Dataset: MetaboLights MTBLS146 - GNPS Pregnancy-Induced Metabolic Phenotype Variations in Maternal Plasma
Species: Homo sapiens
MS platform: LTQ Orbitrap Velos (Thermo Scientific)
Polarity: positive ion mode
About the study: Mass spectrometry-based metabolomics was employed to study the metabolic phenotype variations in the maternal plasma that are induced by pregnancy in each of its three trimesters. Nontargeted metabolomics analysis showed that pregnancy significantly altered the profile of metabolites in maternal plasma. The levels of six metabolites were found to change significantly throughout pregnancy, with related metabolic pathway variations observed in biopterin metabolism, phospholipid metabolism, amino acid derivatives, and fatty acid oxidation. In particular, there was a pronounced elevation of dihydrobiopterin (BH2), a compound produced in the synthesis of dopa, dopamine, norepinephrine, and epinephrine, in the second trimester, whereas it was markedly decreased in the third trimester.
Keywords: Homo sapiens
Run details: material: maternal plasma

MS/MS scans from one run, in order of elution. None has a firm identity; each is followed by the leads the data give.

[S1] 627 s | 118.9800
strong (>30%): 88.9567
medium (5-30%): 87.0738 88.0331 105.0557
Reads as inorganic or metal-containing ion. A better scan would help confirm this. (p = 0.78)

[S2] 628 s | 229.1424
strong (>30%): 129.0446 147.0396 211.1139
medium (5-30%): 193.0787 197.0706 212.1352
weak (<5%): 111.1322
Best ion formula, uncertain: C12H21O4+. A better scan would help confirm this. Some main peaks are unassigned, so the spectrum may be mixed.

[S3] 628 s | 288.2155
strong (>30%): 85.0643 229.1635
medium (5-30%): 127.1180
Best ion formula, uncertain: C15H30NO4+. Some main peaks are unassigned, so the spectrum may be mixed.

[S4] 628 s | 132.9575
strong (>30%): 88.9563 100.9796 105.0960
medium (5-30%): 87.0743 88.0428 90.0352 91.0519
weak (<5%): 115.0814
Reads as inorganic or metal-containing ion. A better scan would help confirm this. (p = 0.73)

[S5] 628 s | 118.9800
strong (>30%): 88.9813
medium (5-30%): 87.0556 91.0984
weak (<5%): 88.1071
Reads as inorganic or metal-containing ion. A better scan would help confirm this. (p = 0.78)

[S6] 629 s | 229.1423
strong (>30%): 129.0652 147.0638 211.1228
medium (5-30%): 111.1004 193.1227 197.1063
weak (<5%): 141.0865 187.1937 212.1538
Composition C12H21O4+; not identified further. A better scan would help confirm this. Some main peaks are unassigned, so the spectrum may be mixed.

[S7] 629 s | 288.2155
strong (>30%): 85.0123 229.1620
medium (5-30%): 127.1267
Best ion formula, uncertain: C15H30NO4+. A better scan would help confirm this. Some main peaks are unassigned, so the spectrum may be mixed.

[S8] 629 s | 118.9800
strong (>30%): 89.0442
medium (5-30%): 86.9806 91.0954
Reads as inorganic or metal-containing ion. A better scan would help confirm this. (p = 0.78)

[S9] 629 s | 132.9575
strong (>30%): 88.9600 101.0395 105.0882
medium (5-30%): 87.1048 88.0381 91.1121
Reads as inorganic or metal-containing ion. A better scan would help confirm this. (p = 0.69)

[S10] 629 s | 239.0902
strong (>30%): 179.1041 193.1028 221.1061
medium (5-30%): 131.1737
Composition C12H15O5+; not identified further. A better scan would help confirm this. Some main peaks are unassigned, so the spectrum may be mixed.

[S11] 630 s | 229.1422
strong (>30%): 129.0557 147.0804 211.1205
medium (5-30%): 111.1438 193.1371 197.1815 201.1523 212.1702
Best ion formula, uncertain: C12H21O4+. A better scan would help confirm this. Some main peaks are unassigned, so the spectrum may be mixed.

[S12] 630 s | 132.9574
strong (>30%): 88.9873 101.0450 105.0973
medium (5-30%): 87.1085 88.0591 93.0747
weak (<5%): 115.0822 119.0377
Reads as inorganic or metal-containing ion. A better scan would help confirm this. (p = 0.74)

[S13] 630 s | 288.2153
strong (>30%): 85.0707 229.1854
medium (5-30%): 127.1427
Best ion formula, uncertain: C15H30NO4+. A better scan would help confirm this. Some main peaks are unassigned, so the spectrum may be mixed.

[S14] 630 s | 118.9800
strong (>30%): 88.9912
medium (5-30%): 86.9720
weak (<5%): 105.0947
Reads as inorganic or metal-containing ion. A better scan would help confirm this. (p = 0.78)

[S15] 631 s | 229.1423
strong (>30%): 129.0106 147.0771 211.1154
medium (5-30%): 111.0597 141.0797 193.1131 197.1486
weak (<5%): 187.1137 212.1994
Best ion formula, uncertain: C12H21O4+. A better scan would help confirm this. Some main peaks are unassigned, so the spectrum may be mixed.
